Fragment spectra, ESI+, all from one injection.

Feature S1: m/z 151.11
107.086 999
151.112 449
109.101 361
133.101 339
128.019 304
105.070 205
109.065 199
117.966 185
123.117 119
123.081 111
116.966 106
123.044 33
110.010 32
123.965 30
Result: By mass alone: 133.101 C10H13+, 123.117 C9H15+, 109.101 C8H13+, 107.086 C8H11+, 105.070 C8H9+. No confident formula. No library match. Eluted at 160 s.

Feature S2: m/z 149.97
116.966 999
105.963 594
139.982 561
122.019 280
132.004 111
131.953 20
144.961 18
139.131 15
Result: Reads as inorganic or metal-containing ion. Eluted at 172 s.

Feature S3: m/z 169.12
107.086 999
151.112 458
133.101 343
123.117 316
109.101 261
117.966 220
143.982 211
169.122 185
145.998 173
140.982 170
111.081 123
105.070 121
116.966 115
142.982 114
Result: No confident formula. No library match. Eluted at 206 s.

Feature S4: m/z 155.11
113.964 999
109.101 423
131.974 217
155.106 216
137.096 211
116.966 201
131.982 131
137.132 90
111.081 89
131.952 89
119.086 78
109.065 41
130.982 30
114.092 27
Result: No confident formula. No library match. Eluted at 169 s.

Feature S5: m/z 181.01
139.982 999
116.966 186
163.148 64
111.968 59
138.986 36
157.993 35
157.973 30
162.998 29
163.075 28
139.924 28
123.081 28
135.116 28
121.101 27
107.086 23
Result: Reads as inorganic or metal-containing ion. Eluted at 152 s.

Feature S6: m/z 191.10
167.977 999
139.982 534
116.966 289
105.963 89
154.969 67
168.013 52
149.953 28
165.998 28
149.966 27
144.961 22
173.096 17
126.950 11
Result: Reads as inorganic or metal-containing ion. Eluted at 200 s.

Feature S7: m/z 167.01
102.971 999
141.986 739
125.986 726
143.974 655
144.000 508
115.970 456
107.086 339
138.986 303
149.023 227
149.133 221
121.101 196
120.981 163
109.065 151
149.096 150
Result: Reads as inorganic or metal-containing ion. This scan alone may not settle the call. Eluted at 179 s.

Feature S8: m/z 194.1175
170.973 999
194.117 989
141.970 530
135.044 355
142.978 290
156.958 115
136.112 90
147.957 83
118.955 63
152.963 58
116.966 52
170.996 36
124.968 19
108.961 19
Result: By mass alone: 136.112 C9H14N+. No confident formula. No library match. Eluted at 162 s.

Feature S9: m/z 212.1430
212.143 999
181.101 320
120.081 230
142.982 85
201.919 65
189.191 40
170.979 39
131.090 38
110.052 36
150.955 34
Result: By mass alone: 120.081 C8H10N+. Possible markers: 120.081 (phenylalanine immonium). No confident formula. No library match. Eluted at 169 s.

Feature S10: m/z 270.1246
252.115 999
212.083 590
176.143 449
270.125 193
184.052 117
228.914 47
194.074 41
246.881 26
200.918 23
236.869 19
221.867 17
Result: No confident formula. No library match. Eluted at 197 s.

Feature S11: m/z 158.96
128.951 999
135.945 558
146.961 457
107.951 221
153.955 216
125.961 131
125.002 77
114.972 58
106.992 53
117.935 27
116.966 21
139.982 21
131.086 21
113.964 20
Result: Reads as inorganic or metal-containing ion. Eluted at 201 s.

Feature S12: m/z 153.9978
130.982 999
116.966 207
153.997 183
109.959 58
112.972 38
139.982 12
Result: Reads as inorganic or metal-containing ion. Eluted at 205 s.

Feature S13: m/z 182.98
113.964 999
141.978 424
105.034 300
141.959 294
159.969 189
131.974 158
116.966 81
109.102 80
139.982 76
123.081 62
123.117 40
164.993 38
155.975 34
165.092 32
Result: Reads as inorganic or metal-containing ion. This scan alone may not settle the call. Eluted at 192 s.

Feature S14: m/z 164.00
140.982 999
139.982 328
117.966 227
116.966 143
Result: Reads as inorganic or metal-containing ion. Eluted at 175 s.

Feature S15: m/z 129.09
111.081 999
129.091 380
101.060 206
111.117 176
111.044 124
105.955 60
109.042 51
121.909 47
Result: No confident formula. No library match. Eluted at 174 s.

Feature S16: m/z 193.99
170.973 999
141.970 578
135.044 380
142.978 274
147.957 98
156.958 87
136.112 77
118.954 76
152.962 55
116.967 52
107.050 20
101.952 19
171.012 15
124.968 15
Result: Reads as inorganic or metal-containing ion. Eluted at 190 s.

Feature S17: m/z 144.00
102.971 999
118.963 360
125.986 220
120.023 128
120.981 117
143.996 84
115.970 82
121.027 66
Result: Reads as inorganic or metal-containing ion. Eluted at 176 s.

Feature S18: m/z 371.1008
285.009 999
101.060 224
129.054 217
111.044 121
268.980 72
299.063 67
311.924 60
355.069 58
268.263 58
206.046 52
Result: Reads as siloxane background ion. This scan alone may not settle the call. Eluted at 176 s.

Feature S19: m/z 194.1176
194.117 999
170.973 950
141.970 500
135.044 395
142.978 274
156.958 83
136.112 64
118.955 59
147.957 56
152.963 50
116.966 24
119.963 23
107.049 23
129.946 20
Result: By mass alone: 136.112 C9H14N+. No confident formula. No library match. Eluted at 187 s.

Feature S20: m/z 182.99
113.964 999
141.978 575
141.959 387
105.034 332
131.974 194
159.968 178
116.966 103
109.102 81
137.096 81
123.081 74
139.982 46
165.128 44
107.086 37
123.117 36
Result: Reads as inorganic or metal-containing ion. This scan alone may not settle the call. Eluted at 185 s.

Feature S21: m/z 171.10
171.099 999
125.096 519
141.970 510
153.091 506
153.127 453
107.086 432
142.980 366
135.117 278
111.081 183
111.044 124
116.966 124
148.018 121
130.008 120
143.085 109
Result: By mass alone: 107.086 C8H11+. No confident formula. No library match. Eluted at 171 s.

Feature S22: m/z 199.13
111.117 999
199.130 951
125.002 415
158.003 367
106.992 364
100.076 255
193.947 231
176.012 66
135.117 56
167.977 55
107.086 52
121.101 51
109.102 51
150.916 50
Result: No confident formula. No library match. Eluted at 175 s.

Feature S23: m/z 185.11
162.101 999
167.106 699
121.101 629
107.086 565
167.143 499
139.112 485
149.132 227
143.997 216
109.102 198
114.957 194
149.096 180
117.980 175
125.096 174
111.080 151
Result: By mass alone: 149.132 C11H17+, 121.101 C9H13+, 109.102 C8H13+, 107.086 C8H11+. No confident formula. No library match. Eluted at 179 s.

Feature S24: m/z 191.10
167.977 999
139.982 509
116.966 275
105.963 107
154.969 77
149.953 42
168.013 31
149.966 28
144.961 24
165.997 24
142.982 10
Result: Reads as inorganic or metal-containing ion. Eluted at 175 s.

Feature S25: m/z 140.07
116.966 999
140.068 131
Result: Reads as inorganic or metal-containing ion. This scan alone may not settle the call. Eluted at 203 s.

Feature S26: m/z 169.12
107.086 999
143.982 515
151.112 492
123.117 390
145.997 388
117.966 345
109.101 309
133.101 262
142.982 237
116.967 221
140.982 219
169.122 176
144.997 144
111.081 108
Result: No confident formula. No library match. Eluted at 149 s.

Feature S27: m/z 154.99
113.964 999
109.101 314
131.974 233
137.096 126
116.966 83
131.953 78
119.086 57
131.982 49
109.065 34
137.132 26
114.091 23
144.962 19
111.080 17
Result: Reads as inorganic or metal-containing ion. Eluted at 195 s.

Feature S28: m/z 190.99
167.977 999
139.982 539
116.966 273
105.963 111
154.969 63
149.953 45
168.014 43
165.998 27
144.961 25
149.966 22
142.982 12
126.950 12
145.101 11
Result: Reads as inorganic or metal-containing ion. Eluted at 168 s.

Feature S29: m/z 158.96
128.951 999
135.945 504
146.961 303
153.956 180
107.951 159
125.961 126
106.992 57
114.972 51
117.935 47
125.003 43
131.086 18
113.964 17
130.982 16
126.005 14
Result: Reads as inorganic or metal-containing ion. Eluted at 176 s.

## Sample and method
MS platform: qExactive
Study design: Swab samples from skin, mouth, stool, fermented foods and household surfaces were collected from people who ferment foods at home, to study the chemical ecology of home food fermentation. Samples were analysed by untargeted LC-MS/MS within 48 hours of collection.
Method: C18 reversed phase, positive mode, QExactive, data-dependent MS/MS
Run type: blank
Dataset: Fermentation Festival Samples GNPS
